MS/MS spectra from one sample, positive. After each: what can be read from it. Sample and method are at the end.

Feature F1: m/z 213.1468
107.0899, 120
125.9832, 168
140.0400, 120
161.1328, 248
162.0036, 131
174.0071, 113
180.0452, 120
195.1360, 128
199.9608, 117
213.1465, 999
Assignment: Losses from the precursor: H2O to 195.1360. Retention 3.1 min.

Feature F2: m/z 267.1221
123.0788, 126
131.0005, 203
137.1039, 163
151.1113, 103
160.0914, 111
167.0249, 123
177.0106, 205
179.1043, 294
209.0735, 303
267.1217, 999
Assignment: Best ion formula, uncertain: C12H20NaO5+. This spectrum alone may not be enough to confirm it. Retention 1.4 min.

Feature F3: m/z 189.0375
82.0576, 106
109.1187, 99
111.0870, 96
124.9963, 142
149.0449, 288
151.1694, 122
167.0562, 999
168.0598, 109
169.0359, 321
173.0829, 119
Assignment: Reads as siloxane background ion. A better scan would help confirm this. Retention 2.6 min.

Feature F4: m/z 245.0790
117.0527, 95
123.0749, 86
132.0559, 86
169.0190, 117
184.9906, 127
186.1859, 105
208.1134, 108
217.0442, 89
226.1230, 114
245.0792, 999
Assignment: Best ion formula, uncertain: C12H14NaO4+. A better scan would help confirm this. Retention 4.0 min.

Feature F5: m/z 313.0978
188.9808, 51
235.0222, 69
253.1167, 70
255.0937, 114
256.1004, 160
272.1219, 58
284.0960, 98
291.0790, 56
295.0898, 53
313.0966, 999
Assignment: Best ion formula, uncertain: C20H13N2O2+. Retention 3.3 min.

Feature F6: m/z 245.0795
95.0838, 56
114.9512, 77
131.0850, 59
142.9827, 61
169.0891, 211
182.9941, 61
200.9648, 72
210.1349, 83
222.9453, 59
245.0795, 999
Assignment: Best ion formula, uncertain: C12H14NaO4+. A better scan would help confirm this. Retention 3.5 min.

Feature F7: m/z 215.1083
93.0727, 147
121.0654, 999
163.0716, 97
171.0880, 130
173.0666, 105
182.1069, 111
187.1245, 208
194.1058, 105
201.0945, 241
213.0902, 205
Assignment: Best ion formula, uncertain: C14H15O2+. A better scan would help confirm this. Retention 4.4 min.

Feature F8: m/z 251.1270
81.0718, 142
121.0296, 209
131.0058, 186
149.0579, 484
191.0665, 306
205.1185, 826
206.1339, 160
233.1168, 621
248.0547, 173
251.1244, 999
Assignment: Losses from the precursor: H2O to 233.1168. Retention 3.3 min.

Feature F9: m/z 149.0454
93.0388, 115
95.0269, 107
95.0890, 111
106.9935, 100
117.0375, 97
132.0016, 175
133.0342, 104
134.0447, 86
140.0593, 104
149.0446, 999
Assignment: Best ion formula, uncertain: C5H9O5+. A better scan would help confirm this. Retention 2.6 min.

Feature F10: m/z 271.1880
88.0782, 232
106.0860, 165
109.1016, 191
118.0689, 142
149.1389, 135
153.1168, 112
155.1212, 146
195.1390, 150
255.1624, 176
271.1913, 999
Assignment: Fragments with one fitting formula: 149.1389 C5H17N4O+, 106.0860 C4H12NO2+. Retention 3.4 min.

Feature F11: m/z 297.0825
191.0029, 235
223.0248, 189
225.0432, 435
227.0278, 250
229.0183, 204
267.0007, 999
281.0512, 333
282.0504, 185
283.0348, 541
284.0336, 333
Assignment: Best ion formula, uncertain: C12H13F3N2NaO2+. A better scan would help confirm this. Much of the strong signal is not assigned to this ion. Retention 4.2 min.

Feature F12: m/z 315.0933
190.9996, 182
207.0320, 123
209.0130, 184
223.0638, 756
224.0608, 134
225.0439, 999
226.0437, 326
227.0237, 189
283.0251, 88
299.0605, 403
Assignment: Reads as siloxane background ion. Retention 4.2 min.

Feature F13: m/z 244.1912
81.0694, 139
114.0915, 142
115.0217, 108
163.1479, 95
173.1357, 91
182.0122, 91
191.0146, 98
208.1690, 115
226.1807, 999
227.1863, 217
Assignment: Likely formula C13H25NO3 ([M+H]+, ion C13H26NO3+). Retention 3.1 min.
Peak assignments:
  226.1807 C13H24NO2+ loss of H2O
  208.1690 C13H22NO+ loss of 2 H2O
  163.1479 C12H19+ loss of CH7NO3
  114.0915 C6H12NO+
  81.0694 C6H9+

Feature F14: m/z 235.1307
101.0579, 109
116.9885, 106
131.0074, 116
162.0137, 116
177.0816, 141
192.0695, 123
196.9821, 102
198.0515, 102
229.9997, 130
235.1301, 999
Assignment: Best ion formula, uncertain: C12H20NaO3+. Another ion of the same compound would help confirm this. Retention 3.0 min.

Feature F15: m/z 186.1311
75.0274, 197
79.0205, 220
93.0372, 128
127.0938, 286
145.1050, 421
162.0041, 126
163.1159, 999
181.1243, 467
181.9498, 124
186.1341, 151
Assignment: Not annotated. Retention 2.9 min.

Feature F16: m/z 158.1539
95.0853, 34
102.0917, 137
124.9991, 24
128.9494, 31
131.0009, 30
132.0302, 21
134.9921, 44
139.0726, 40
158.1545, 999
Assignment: Likely formula C9H19NO ([M+H]+, ion C9H20NO+). Retention 3.3 min.

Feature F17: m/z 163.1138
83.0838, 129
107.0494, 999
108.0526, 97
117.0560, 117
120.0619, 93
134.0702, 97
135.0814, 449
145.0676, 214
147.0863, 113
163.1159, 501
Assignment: Losses from the precursor: C2H4 to 135.0814. Fragments with one fitting formula: 107.0494 C7H7O+. Retention 3.2 min.

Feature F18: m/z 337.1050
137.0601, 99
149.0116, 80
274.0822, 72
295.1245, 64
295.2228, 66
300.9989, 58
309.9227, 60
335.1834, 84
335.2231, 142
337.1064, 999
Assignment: The ion is C18H18NaO5+. Another ion of the same compound would help confirm this. Retention 4.1 min.

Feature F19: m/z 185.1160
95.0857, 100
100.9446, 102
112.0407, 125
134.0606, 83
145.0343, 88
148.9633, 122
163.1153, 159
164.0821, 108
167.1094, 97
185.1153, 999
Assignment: Best ion formula, uncertain: C10H17O3+. This spectrum alone may not be enough to confirm it. Retention 2.7 min.

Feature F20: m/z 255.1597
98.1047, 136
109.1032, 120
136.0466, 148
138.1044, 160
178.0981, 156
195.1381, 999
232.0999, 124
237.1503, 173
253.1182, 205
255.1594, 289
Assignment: Best ion formula, uncertain: C14H23O4+. Retention 3.4 min.
Peak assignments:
  255.1594 C14H23O4+ (precursor)
  195.1381 C12H19O2+ loss of C2H4O2
  178.0981 C11H14O2+•

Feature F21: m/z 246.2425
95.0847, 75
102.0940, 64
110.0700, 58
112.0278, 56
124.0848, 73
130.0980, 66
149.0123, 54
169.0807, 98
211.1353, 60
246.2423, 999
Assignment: Best ion formula, uncertain: C14H32NO2+. A better scan would help confirm this. Retention 3.0 min.

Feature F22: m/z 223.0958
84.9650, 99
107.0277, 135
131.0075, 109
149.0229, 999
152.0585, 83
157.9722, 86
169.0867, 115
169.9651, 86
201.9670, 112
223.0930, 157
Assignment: Likely formula C12H14O4 ([M+H]+, ion C12H15O4+). Retention 3.2 min.
Peak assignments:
  169.0867 C9H13O3+ loss of C3H2O
  149.0229 C8H5O3+ loss of C4H10O
Candidates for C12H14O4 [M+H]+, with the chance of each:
  Diethyl phthalate, CCOC(=O)c1ccccc1C(=O)OCC: 26%
  Monobutyl phthalate, CCCCOC(=O)c1ccccc1C(=O)O: 3%
  not listed: 71%

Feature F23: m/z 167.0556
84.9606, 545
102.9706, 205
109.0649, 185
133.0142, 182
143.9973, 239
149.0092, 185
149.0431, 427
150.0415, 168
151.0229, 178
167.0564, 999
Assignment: Unknown. Retention 2.6 min.

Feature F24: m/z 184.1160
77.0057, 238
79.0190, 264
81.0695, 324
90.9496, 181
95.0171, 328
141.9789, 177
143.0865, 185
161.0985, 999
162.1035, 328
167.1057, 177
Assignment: Best ion formula, uncertain: C10H18NS+. A better scan would help confirm this. Much of the strong signal is not assigned to this ion. Retention 2.7 min.

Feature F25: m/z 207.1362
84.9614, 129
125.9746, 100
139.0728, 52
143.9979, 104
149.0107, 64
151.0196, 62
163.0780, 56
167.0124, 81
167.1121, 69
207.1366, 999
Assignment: Best ion formula, uncertain: C13H19O2+. This spectrum alone may not be enough to confirm it. Retention 3.1 min.

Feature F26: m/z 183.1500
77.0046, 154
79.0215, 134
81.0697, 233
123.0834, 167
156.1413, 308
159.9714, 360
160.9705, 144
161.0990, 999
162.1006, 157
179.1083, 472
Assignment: Best ion formula, uncertain: C10H19N2O+. A better scan would help confirm this. Much of the strong signal is not assigned to this ion. Retention 2.8 min.

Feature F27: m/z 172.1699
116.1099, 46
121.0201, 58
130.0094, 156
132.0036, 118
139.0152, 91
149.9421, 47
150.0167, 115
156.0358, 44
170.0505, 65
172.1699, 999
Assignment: Best ion formula, uncertain: C10H22NO+. Retention 3.6 min.

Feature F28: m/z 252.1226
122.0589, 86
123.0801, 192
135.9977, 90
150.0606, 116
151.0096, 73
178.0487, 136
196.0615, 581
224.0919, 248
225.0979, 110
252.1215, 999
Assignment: Likely formula C13H17NO4 ([M+H]+, ion C13H18NO4+). Retention 3.6 min.

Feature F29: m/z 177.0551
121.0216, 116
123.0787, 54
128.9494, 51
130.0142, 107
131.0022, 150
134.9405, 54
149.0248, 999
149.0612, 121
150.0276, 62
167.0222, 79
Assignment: Best ion formula, uncertain: C10H9O3+. A better scan would help confirm this. Retention 4.0 min.

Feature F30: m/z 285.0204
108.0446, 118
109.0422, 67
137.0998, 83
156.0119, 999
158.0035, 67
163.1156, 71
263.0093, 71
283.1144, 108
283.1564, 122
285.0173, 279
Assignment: Tentatively Sulfachloropyridazine, Nc1ccc(S(=O)(=O)Nc2ccc(Cl)nn2)cc1 (C10H9ClN4O2S, [M+H]+). Class: Benzene and substituted derivatives. Retention 2.5 min.
Peak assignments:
  285.0173 C10H10ClN4O2S+ (precursor)
  156.0119 C6H6NO2S+
  108.0446 C6H6NO+
Candidates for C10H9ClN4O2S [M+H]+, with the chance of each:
  Sulfachloropyridazine, Nc1ccc(S(=O)(=O)Nc2ccc(Cl)nn2)cc1: 58%
  Sulfaclozine, Nc1ccc(S(=O)(=O)Nc2cncc(Cl)n2)cc1: 34%
  not listed: 8%

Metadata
Instrument: maXis
Run type: blank
Method: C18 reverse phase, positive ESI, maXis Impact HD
Dataset: HMP cultures full set
Accession: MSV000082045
